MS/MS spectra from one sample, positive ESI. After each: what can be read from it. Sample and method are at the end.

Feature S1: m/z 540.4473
89.0604:886 133.0862:999 134.0894:49 177.1124:280 239.1491:48[C10H23O6+] 283.1751:57[C12H27O7+] 327.2014:285[C14H31O8+]
Result: Tentatively CCCCCCCCCCCCCCOCCOCCOCCOCCOCCOCCOCCO or a related isomer (C28H58O8, [M+NH4]+). Estimated probability 0.59. RT = 1321 s.
Chance of each structure for C28H58O8 [M+NH4]+: CCCCCCCCCCCCCCOCCOCCOCCOCCOCCOCCOCCO 59%; not listed 41%

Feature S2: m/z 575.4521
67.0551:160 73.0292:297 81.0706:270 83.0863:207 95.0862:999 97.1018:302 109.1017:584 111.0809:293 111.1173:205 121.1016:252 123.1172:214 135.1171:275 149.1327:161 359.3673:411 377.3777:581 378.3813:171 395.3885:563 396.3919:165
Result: Precursor loses C6H12O6 to 395.3885. Ranked ion formulas (unconfirmed): C32H63O8+ (score 0.56, explains 87%). Top candidate: [M+H]+ of C32H62O8. Assuming C32H63O8+: main product ions: 395.3885 C26H51O2+, 377.3777 C26H49O+, 149.1327 C11H17+, 135.1171 C10H15+, 123.1172 C9H15+, 121.1016 C9H13+, 111.1173 C8H15+, 111.0809 C7H11O+, 109.1017 C8H13+, 97.1018 C7H13+, 95.0862 C7H11+, 83.0863 C6H11+, 81.0706 C6H9+, 73.0292 C3H5O2+, 67.0551 C5H7+. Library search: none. RT = 1321 s

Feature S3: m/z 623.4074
89.0602:14 149.0931:13 150.1023:32 335.1996:17[C21H28NaO2+] 361.2127:30 411.2504:21[C24H36NaO4+] 425.2660:129[C25H38NaO4+] 426.2702:29 453.2751:16 465.2981:26[C28H42NaO4+] 467.2907:46 517.3293:297[C32H46NaO4+] 518.3338:101 531.3448:209[C33H48NaO4+] 532.3486:86 623.4071:999[C40H56NaO4+ precursor]
Result: C40H56NaO4+; most likely C40H56O4 as [M+Na]+. No structure assigned. Class: Prenol lipids. Estimated probability 0.90. RT = 1321 s.
Chance of each structure for C40H56O4 [M+Na]+: violaxanthin, CC(C=CC=C(C)C=CC12OC1(C)CC(O)CC2(C)C)=CC=CC=C(C)C=CC=C(C)C=CC12OC1(C)CC(O)CC2(C)C 6%; capsorubin, CC(C=CC=C(C)C=CC(=O)C1(C)CC(O)CC1(C)C)=CC=CC=C(C)C=CC=C(C)C=CC(=O)C1(C)CC(O)CC1(C)C 5%; 9'-cis-neoxanthin, CC(C=C=C1C(C)(C)CC(O)CC1(C)O)=CC=CC(C)=CC=CC=C(C)C=CC=C(C)C=CC12OC1(C)CC(O)CC2(C)C 4%; not listed 85%

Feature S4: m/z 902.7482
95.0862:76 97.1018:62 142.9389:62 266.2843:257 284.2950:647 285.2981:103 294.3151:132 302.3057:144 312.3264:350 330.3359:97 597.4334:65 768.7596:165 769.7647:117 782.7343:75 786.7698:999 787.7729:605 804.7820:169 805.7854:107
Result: By mass alone: 97.1018 C7H13+, 95.0862 C7H11+. No confident formula. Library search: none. RT = 1321 s

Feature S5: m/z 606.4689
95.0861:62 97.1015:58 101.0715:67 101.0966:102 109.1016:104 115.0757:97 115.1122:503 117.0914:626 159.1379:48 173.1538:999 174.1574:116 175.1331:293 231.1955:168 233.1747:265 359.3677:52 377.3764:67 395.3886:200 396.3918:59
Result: By mass alone: 109.1016 C8H13+, 101.0715 C4H9N2O+, 97.1015 C7H13+, 95.0861 C7H11+. No confident formula. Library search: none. RT = 1321 s

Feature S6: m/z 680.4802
439.2027:41[C26H32O4P+] 495.2661:624[C30H40O4P+] 496.2698:183 551.3290:999[C34H48O4P+] 552.3324:347 595.4218:46 597.4344:53 607.3917:639[C38H56O4P+] 608.3958:271 663.4556:159[C42H64O4P+] 664.4581:79
Result: [M+NH4]+ of C42H63O4P, probably Tris(2,4-di-tert-butylphenyl)phosphate, CC(C)(C)c1ccc(OP(=O)(Oc2ccc(C(C)(C)C)cc2C(C)(C)C)Oc2ccc(C(C)(C)C)cc2C(C)(C)C)c(C(C)(C)C)c1. Class: Organic phosphoric acids and derivatives. Estimated probability 0.79. RT = 1322 s.
Chance of each structure for C42H63O4P [M+NH4]+: Tris(2,4-di-tert-butylphenyl)phosphate, CC(C)(C)c1ccc(OP(=O)(Oc2ccc(C(C)(C)C)cc2C(C)(C)C)Oc2ccc(C(C)(C)C)cc2C(C)(C)C)c(C(C)(C)C)c1 79%; not listed 21%

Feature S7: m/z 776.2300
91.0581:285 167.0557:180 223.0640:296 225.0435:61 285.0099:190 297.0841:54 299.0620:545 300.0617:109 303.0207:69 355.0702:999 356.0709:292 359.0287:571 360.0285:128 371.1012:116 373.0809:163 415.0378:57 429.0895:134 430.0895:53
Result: Likely siloxane background ion. Estimated probability 0.95. RT = 1323 s

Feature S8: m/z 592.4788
73.0292:127[C3H5O2+] 81.0706:161[C6H9+] 83.0862:129[C6H11+] 95.0862:661[C7H11+] 97.1018:220[C7H13+] 109.1017:458[C8H13+] 111.0809:225[C7H11O+] 111.1173:163[C8H15+] 121.1015:159[C9H13+] 123.1172:162[C9H15+] 135.1170:186[C10H15+] 149.1327:122[C11H17+] 359.3671:450 360.3705:126 377.3777:625 378.3812:182 395.3883:999[C26H51O2+] 396.3916:303
Result: Ion formula probably C32H66NO8+. Estimated probability 0.61. RT = 1323 s.
Chance of each structure for C32H62O8 [M+NH4]+: CC(=O)CCCCCCCCCCCCCCCCCCCCCC(O)CCOC1OC(CO)C(O)C(O)C1O (in silico) 10%; not listed 90%

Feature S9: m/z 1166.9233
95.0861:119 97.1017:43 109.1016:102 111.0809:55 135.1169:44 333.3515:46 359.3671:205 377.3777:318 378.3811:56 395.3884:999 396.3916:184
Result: By mass alone: 109.1016 C8H13+, 95.0861 C7H11+. No confident formula. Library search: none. RT = 1324 s

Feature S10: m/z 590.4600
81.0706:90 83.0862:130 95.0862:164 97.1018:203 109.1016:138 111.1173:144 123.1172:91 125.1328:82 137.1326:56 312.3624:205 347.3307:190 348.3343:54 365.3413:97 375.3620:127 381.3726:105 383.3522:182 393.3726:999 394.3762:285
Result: By mass alone: 137.1326 C10H17+, 125.1328 C9H17+, 123.1172 C9H15+, 111.1173 C8H15+, 109.1016 C8H13+, 97.1018 C7H13+, 95.0862 C7H11+, 83.0862 C6H11+, 81.0706 C6H9+. No confident formula. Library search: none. RT = 1324 s

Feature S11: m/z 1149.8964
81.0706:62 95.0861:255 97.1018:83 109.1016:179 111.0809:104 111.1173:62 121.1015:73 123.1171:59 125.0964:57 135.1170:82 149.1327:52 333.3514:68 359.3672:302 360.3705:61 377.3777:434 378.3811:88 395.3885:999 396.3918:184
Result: By mass alone: 149.1327 C11H17+, 135.1170 C10H15+, 123.1171 C9H15+, 121.1015 C9H13+, 111.1173 C8H15+, 109.1016 C8H13+, 97.1018 C7H13+, 95.0861 C7H11+, 81.0706 C6H9+. No confident formula. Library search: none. RT = 1324 s

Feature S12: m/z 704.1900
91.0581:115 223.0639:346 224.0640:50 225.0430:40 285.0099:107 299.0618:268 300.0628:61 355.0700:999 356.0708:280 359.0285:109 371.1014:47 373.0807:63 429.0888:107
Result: Likely siloxane background ion. Estimated probability 0.95. RT = 1325 s

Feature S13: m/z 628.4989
71.0864:41[C5H11+] 87.0449:61[C4H7O2+] 89.0604:999[C4H9O2+] 107.0707:46[C4H11O3+] 133.0862:991[C6H13O3+] 134.0894:48 177.1124:306[C8H17O4+] 415.2537:69[C18H39O10+]
Result: Tentatively CCCCCCCCCCCCCCOCCOCCOCCOCCOCCOCCOCCOCCOCCO or a related isomer (C32H66O10, [M+NH4]+). Estimated probability 0.65. RT = 1326 s.
Chance of each structure for C32H66O10 [M+NH4]+: CCCCCCCCCCCCCCOCCOCCOCCOCCOCCOCCOCCOCCOCCO 65%; not listed 35%

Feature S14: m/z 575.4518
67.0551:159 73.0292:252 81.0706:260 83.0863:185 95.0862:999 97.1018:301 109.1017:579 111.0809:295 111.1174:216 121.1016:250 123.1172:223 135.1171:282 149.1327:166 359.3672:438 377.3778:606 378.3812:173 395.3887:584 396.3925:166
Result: Precursor loses C6H12O6 to 395.3887. Ranked ion formulas (unconfirmed): C32H63O8+ (score 0.56, explains 86%). Top candidate: [M+H]+ of C32H62O8. Assuming C32H63O8+: assigned ions: 395.3887 C26H51O2+, 377.3778 C26H49O+, 149.1327 C11H17+, 135.1171 C10H15+, 123.1172 C9H15+, 121.1016 C9H13+, 111.1174 C8H15+, 111.0809 C7H11O+, 109.1017 C8H13+, 97.1018 C7H13+, 95.0862 C7H11+, 83.0863 C6H11+, 81.0706 C6H9+, 73.0292 C3H5O2+, 67.0551 C5H7+. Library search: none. RT = 1327 s

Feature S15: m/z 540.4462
89.0604:873 133.0862:999 134.0896:59 177.1122:299 191.1067:45[C12H15O2+] 221.1383:40 239.1487:48[C10H23O6+] 283.1755:56[C12H27O7+] 327.2012:251[C14H31O8+] 328.2049:40
Result: Tentatively CCCCCCCCCCCCCCOCCOCCOCCOCCOCCOCCOCCO or a related isomer (C28H58O8, [M+NH4]+). Estimated probability 0.59. RT = 1327 s.
Chance of each structure for C28H58O8 [M+NH4]+: CCCCCCCCCCCCCCOCCOCCOCCOCCOCCOCCOCCO 59%; not listed 41%

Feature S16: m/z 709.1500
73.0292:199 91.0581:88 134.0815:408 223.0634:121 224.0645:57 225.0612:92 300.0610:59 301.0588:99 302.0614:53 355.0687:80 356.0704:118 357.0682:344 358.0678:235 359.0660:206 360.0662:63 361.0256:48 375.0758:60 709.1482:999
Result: By mass alone: 134.0815 C5H12NO3+, 73.0292 C3H5O2+. No confident formula. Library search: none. RT = 1329 s

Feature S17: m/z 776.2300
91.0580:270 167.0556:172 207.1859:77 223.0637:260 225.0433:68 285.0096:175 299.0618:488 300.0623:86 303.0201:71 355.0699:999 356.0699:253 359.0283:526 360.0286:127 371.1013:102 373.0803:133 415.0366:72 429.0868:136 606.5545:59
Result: Likely siloxane background ion. Estimated probability 0.95. RT = 1330 s

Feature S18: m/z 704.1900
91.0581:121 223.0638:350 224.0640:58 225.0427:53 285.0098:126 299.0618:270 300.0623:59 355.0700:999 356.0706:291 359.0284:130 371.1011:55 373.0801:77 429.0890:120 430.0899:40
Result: Likely siloxane background ion. Estimated probability 0.95. RT = 1331 s

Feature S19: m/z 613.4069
89.0604:999 91.0580:95 109.1014:59[C8H13+] 133.0863:888 167.0556:223[C5H11O6+] 177.1122:262 223.0640:176 283.2639:258[C18H35O2+] 284.2651:51 299.0611:304 344.9769:100 355.0674:65 359.0284:91 415.0377:363 415.2541:93 418.9971:196 475.0052:68 613.4070:966[C35H58NaO7+ precursor]
Result: Ion formula probably C35H58NaO7+. Estimated probability 0.51. RT = 1331 s

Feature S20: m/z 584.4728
89.0604:999[C4H9O2+] 133.0862:975[C6H13O3+] 134.0896:61 177.1124:352[C8H17O4+] 283.1755:41[C12H27O7+] 327.2016:41[C14H31O8+] 371.2281:165[C16H35O9+]
Result: C30H66NO9+; most likely C30H62O9 as [M+NH4]+. No structure assigned. Estimated probability 0.88. RT = 1331 s.
Chance of each structure for C30H62O9 [M+NH4]+: CCCCCCCCCCCCCCOCCOCCOCCOCCOCCOCCOCCOCCO 58%; not listed 42%

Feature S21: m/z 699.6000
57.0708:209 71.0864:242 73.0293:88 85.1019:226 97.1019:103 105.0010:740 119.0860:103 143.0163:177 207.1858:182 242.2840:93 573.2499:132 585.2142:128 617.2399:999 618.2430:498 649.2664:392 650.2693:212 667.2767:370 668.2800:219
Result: By mass alone: 119.0860 C9H11+, 97.1019 C7H13+, 85.1019 C6H13+, 73.0293 C3H5O2+, 71.0864 C5H11+, 57.0708 C4H9+. No confident formula. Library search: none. RT = 1331 s

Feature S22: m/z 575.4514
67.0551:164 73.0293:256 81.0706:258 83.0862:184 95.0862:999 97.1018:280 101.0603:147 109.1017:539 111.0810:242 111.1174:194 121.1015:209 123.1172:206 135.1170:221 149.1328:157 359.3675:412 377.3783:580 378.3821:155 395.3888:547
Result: Precursor loses C6H12O6 to 395.3888. Ranked ion formulas (unconfirmed): C32H63O8+ (score 0.56, explains 86%). Top candidate: [M+H]+ of C32H62O8. Assuming C32H63O8+: fragments: 395.3888 C26H51O2+, 377.3783 C26H49O+, 149.1328 C11H17+, 135.1170 C10H15+, 123.1172 C9H15+, 121.1015 C9H13+, 111.1174 C8H15+, 111.0810 C7H11O+, 109.1017 C8H13+, 101.0603 C5H9O2+, 97.1018 C7H13+, 95.0862 C7H11+, 83.0862 C6H11+, 81.0706 C6H9+, 73.0293 C3H5O2+, 67.0551 C5H7+. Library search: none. RT = 1333 s

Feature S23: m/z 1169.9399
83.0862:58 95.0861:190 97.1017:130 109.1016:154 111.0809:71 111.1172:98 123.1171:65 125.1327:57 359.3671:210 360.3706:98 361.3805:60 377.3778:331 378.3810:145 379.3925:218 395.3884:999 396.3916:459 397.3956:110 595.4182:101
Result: By mass alone: 125.1327 C9H17+, 123.1171 C9H15+, 111.1172 C8H15+, 109.1016 C8H13+, 97.1017 C7H13+, 95.0861 C7H11+, 83.0862 C6H11+. No confident formula. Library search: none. RT = 1333 s

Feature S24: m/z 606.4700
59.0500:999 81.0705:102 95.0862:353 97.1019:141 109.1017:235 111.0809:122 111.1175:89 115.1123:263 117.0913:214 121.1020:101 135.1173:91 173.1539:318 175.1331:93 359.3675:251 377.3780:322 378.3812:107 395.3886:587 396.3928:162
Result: By mass alone: 135.1173 C10H15+, 121.1020 C9H13+, 111.1175 C8H15+, 109.1017 C8H13+, 97.1019 C7H13+, 95.0862 C7H11+, 81.0705 C6H9+, 59.0500 C3H7O+. Ranked ion formulas (unconfirmed): C36H64NO6+ (score 0.26, explains 92%). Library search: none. RT = 1334 s

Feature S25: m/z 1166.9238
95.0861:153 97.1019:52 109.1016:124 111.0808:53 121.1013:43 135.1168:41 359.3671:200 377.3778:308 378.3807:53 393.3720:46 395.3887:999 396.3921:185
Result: By mass alone: 109.1016 C8H13+, 97.1019 C7H13+, 95.0861 C7H11+. No confident formula. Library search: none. RT = 1335 s

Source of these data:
Species: Nostoc punctiforme
Acquired on: Q Exactive
Preparation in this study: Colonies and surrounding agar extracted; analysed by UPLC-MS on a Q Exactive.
Sample metadata: extract: colony and surrounding agar; genotype: pks2 knockout; strain: ATCC 29133 (PCC 73102)
Title: Nostoc punctiforme ATCC 29133
